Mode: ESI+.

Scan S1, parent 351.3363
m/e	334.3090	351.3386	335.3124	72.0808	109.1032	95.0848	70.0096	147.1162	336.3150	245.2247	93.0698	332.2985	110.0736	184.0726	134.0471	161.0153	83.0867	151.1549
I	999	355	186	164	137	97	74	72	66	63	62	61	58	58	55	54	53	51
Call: A weak lead: FA 18:2 amide of putrescine, C22H42N2O, [M+H]+. (p = 0.76). Retention time: 346 s.
Peak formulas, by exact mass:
- 72.0808 C4H10N+
- 93.0698 C7H9+
- 95.0848 C7H11+
- 147.1162 C11H15+
- 334.3090 C22H40NO+ (loss of NH3)
- 351.3386 C22H43N2O+ (precursor)

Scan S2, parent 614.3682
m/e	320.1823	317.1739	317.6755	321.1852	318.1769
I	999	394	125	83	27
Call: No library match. Candidate ion formulas, none certain: C32H56NO8S+ (79% of fragment height). Retention time: 357 s.

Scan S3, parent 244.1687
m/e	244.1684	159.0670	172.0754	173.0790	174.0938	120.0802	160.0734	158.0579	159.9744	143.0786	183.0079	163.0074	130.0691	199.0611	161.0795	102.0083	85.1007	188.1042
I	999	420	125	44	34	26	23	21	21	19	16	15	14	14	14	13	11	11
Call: Likely formula C16H21NO ([M+H]+, ion C16H22NO+). This scan alone may not settle the call. (p = 0.73). Retention time: 350 s.
Peak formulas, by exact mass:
- 120.0802 C8H10N+
- 159.0670 C10H9NO+•
- 172.0754 C11H10NO+ (loss of C5H12)
- 244.1684 C16H22NO+ (precursor)
Structure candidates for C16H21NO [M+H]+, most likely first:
- HHQ, CCCCCCCc1cc(=O)c2ccccc2[nH]1 0.16
- 2-(5-methylhexyl)-1H-quinolin-4-one, CC(C)CCCCc1cc(=O)c2ccccc2[nH]1 0.04
- other 0.80

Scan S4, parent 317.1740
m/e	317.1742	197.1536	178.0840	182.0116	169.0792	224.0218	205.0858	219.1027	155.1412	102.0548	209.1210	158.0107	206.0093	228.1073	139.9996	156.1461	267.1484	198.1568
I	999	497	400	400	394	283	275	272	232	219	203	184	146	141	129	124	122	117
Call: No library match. Formula: undetermined. Retention time: 358 s.

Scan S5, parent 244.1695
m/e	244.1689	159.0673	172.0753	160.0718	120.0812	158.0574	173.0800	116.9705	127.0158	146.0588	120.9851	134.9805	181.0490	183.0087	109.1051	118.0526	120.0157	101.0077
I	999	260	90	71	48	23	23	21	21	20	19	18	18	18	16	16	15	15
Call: Likely formula C16H21NO ([M+H]+, ion C16H22NO+). (p = 0.79). Retention time: 351 s.
Peak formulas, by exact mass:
- 146.0588 C9H8NO+ (loss of C7H14)
- 159.0673 C10H9NO+•
- 172.0753 C11H10NO+ (loss of C5H12)
- 244.1689 C16H22NO+ (precursor)
Structure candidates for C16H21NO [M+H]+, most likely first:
- HHQ, CCCCCCCc1cc(=O)c2ccccc2[nH]1 0.22
- 2-(5-methylhexyl)-1H-quinolin-4-one, CC(C)CCCCc1cc(=O)c2ccccc2[nH]1 0.05
- other 0.73

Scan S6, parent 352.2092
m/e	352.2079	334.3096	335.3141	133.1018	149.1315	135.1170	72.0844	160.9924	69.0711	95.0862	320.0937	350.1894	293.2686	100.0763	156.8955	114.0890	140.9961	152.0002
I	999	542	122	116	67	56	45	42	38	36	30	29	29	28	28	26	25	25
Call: Best ion formula, uncertain: C17H31NNaO5+. Another ion of the same compound would help confirm this. Retention time: 339 s.

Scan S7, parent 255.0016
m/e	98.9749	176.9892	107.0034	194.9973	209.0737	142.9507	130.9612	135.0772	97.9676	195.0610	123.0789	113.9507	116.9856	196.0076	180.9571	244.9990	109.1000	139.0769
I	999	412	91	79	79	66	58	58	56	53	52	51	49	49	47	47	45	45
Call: Reads as inorganic or metal-containing ion. (p = 0.80). Retention time: 346 s.

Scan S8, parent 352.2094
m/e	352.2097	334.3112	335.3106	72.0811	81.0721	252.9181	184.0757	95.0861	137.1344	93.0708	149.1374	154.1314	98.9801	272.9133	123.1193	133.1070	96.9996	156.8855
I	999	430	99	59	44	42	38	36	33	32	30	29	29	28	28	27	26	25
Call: Best ion formula, uncertain: C17H31NNaO5+. Another ion of the same compound would help confirm this. Retention time: 341 s.

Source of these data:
MS platform: impact
Study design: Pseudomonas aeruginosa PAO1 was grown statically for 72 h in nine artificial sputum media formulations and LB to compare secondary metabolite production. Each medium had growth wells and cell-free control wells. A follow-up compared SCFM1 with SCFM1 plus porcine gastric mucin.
Sample metadata: setting: static 24-well plate, 37 C; material: PA mix standards: phenazines, quinolones, homoserine lactones, rhamnolipids; run type: standard; time: 72 h
Data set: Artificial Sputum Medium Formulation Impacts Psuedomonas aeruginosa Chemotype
Tags: artificial sputum medium, ASM, Biofilm
Accession: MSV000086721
